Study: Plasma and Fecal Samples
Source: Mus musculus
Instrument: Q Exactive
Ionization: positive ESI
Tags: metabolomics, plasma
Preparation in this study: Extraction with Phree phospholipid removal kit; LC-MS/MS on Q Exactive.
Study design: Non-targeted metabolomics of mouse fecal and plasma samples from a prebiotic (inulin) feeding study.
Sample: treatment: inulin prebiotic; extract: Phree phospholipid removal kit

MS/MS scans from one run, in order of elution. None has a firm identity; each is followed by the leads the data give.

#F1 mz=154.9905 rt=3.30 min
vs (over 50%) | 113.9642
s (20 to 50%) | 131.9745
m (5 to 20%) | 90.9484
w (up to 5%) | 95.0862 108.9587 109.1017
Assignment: Reads as iron adduct ion (FeC4H7N2O+).

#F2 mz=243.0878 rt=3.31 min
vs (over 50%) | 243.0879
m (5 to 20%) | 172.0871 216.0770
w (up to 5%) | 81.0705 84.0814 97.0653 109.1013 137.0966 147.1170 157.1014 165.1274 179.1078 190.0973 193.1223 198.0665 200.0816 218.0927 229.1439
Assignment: [M+H]+ of C12H10N4O2, probably lumichrome, Cc1cc2nc3[nH]c(=O)[nH]c(=O)c3nc2cc1C. Class: Pteridines and derivatives.
Structure candidates for C12H10N4O2 [M+H]+, most likely first: lumichrome, Cc1cc2nc3[nH]c(=O)[nH]c(=O)c3nc2cc1C (0.73); not listed (0.27)
Assigned peaks: m/z 172.0871 C10H10N3+ loss of C2HNO2; m/z 198.0665 C11H8N3O+ loss of CH3NO; m/z 200.0816 C11H10N3O+ loss of HNCO; m/z 216.0770 C11H10N3O2+ loss of HCN; m/z 243.0879 C12H11N4O2+ precursor

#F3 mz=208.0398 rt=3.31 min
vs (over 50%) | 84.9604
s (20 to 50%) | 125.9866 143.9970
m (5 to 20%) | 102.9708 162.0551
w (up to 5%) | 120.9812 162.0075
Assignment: Reads as calcium adduct ion (CaC7H10N3O2+).

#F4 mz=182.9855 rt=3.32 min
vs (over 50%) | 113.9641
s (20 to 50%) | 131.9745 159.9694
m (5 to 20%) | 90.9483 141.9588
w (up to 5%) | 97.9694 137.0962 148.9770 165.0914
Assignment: Reads as inorganic or metal-containing ion.

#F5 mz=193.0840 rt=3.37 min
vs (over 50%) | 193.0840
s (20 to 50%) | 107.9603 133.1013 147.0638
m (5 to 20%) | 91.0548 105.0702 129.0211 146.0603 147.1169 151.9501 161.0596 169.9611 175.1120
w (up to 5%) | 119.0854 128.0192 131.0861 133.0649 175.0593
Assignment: Ion formula C9H14NaO3+; adduct and structure open. Another ion of the same compound would help confirm this.

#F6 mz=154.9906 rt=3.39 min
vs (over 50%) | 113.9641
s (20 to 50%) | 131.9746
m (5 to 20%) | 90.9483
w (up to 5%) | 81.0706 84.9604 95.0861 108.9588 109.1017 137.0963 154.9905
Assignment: Reads as iron adduct ion (FeC4H7N2O+).

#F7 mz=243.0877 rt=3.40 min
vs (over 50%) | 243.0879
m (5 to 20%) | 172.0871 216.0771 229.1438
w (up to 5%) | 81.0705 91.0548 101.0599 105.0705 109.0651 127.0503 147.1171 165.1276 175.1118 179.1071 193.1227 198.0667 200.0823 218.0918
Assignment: [M+H]+ of C12H10N4O2, probably lumichrome, Cc1cc2nc3[nH]c(=O)[nH]c(=O)c3nc2cc1C.
Structure candidates for C12H10N4O2 [M+H]+, most likely first: lumichrome, Cc1cc2nc3[nH]c(=O)[nH]c(=O)c3nc2cc1C (0.73); not listed (0.27)
Assigned peaks: m/z 91.0548 C7H7+; m/z 105.0705 C8H9+; m/z 127.0503 C5H7N2O2+; m/z 172.0871 C10H10N3+ loss of C2HNO2; m/z 198.0667 C11H8N3O+ loss of CH3NO; m/z 200.0823 C11H10N3O+ loss of HNCO; m/z 216.0771 C11H10N3O2+ loss of HCN; m/z 243.0879 C12H11N4O2+ precursor

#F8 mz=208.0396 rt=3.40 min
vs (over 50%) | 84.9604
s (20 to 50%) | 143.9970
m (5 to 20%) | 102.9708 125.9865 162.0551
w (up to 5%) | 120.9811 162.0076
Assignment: Reads as calcium adduct ion (CaC7H10N3O2+).

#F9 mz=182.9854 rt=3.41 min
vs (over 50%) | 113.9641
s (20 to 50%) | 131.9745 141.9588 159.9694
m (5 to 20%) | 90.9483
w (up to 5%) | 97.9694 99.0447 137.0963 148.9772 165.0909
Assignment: Reads as inorganic or metal-containing ion.

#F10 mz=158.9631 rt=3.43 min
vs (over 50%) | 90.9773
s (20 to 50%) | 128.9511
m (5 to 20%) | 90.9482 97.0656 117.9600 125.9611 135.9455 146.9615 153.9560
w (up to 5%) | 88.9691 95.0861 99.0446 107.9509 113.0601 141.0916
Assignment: Reads as inorganic or metal-containing ion.

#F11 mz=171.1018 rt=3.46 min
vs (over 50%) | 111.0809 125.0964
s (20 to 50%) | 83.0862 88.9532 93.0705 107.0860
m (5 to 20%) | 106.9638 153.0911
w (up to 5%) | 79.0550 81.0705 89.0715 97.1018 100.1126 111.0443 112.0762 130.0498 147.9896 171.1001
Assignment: Likely formula C9H14O3 ([M+H]+, ion C9H15O3+).
Assigned peaks: m/z 83.0862 C6H11+ loss of C3H4O3; m/z 93.0705 C7H9+ loss of C2H6O3; m/z 97.1018 C7H13+ loss of C2H2O3; m/z 107.0860 C8H11+ loss of CH2O2 + H2O; m/z 111.0809 C7H11O+ loss of C2H4O2; m/z 125.0964 C8H13O+ loss of CH2O2; m/z 153.0911 C9H13O2+ loss of H2O; m/z 171.1001 C9H15O3+ precursor

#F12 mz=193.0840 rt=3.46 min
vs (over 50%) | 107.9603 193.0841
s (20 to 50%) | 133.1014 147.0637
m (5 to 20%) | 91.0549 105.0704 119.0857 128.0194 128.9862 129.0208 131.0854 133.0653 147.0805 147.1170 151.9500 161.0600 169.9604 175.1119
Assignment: Ion formula C9H14NaO3+; adduct and structure open. Another ion of the same compound would help confirm this. Some main peaks are unassigned, so the spectrum may be mixed.

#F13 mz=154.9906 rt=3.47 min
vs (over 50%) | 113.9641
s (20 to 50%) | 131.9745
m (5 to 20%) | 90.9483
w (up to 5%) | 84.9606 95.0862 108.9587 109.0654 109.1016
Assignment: Reads as iron adduct ion (FeC4H7N2O+).

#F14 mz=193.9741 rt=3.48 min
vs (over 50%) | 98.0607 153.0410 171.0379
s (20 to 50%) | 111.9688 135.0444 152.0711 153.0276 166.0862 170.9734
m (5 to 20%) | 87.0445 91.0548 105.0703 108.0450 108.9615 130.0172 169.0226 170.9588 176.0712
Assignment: Formula: undetermined. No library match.

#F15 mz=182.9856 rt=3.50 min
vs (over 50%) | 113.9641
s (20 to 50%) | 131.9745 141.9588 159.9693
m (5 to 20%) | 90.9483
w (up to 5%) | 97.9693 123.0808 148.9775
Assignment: Reads as inorganic or metal-containing ion.

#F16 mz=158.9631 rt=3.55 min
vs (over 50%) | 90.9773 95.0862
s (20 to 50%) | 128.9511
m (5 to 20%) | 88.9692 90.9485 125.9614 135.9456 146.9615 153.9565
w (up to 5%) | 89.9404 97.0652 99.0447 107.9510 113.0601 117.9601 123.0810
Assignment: Reads as inorganic or metal-containing ion.

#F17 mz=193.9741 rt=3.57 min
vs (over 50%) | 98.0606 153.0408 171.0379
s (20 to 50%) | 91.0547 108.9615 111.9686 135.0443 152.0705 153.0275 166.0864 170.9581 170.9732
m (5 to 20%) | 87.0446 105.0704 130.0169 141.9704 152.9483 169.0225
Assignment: Formula: undetermined. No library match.

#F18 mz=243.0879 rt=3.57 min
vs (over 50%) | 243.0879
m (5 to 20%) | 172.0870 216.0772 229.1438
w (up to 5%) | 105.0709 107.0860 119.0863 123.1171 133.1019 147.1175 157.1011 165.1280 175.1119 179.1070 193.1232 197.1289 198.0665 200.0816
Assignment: Tentatively lumichrome, Cc1cc2nc3[nH]c(=O)[nH]c(=O)c3nc2cc1C (C12H10N4O2, [M+H]+).
Structure candidates for C12H10N4O2 [M+H]+, most likely first: lumichrome, Cc1cc2nc3[nH]c(=O)[nH]c(=O)c3nc2cc1C (0.55); 8,9-dimethyl-1H-pyrimido[5,4-c]cinnoline-2,4-dione, Cc1cc2nnc3c(=O)[nH]c(=O)[nH]c3c2cc1C (0.03); not listed (0.42)
Assigned peaks: m/z 105.0709 C8H9+; m/z 119.0863 C9H11+; m/z 172.0870 C10H10N3+ loss of C2HNO2; m/z 198.0665 C11H8N3O+ loss of CH3NO; m/z 200.0816 C11H10N3O+ loss of HNCO; m/z 216.0772 C11H10N3O2+ loss of HCN; m/z 243.0879 C12H11N4O2+ precursor

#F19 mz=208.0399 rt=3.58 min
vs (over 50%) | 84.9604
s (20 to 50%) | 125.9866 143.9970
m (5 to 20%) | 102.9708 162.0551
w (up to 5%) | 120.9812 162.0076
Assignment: Reads as calcium adduct ion (CaC7H10N3O2+).

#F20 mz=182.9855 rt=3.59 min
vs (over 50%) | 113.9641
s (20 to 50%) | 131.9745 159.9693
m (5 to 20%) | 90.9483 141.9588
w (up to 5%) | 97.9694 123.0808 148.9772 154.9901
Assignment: Reads as inorganic or metal-containing ion.

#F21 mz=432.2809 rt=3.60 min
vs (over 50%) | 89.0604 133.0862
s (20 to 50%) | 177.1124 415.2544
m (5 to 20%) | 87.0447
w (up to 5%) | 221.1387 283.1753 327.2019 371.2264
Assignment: [M+NH4]+ of C18H38O10, probably Nonaethylene glycol, OCCOCCOCCOCCOCCOCCOCCOCCOCCO.
Structure candidates for C18H38O10 [M+NH4]+, most likely first: Nonaethylene glycol, OCCOCCOCCOCCOCCOCCOCCOCCOCCO (0.88); not listed (0.12)
Assigned peaks: m/z 87.0447 C4H7O2+; m/z 89.0604 C4H9O2+ (piece *CCOCCO); m/z 133.0862 C6H13O3+ (piece *CCOCCOCCO); m/z 177.1124 C8H17O4+ (piece *CCOCCOCCOCCO); m/z 221.1387 C10H21O5+ (piece *CCOCCOCCOCCOCCO); m/z 415.2544 C18H39O10+ loss of NH3

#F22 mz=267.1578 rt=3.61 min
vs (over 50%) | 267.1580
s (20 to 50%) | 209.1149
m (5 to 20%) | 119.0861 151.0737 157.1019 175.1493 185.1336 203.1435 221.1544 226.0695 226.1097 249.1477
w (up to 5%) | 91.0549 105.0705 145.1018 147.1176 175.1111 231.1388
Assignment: Neutral losses: H2O to 249.1477. By mass alone: 145.1018 C11H13+, 119.0861 C9H11+, 105.0705 C8H9+, 91.0549 C7H7+. Formula: undetermined. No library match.

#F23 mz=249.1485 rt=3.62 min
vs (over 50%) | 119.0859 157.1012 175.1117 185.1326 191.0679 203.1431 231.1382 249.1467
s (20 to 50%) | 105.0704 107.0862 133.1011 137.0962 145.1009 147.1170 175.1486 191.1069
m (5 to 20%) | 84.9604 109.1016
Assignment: Neutral losses: H2O to 231.1382, CH2O2 to 203.1431, CH2O2 + H2O to 185.1326, C2H2O3 to 175.1486. By mass alone: 157.1012 C12H13+, 147.1170 C11H15+, 137.0962 C9H13O+, 133.1011 C10H13+, 119.0859 C9H11+, 109.1016 C8H13+, 107.0862 C8H11+, 105.0704 C8H9+. Formula: undetermined. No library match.

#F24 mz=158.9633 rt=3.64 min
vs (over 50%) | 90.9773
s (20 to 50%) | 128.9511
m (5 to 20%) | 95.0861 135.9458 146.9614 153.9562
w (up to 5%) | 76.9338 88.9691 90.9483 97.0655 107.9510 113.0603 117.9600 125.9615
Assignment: Reads as inorganic or metal-containing ion.

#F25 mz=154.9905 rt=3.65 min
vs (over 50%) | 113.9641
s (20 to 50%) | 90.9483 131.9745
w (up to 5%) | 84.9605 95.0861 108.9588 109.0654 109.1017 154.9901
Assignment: Reads as iron adduct ion (FeC4H7N2O+).
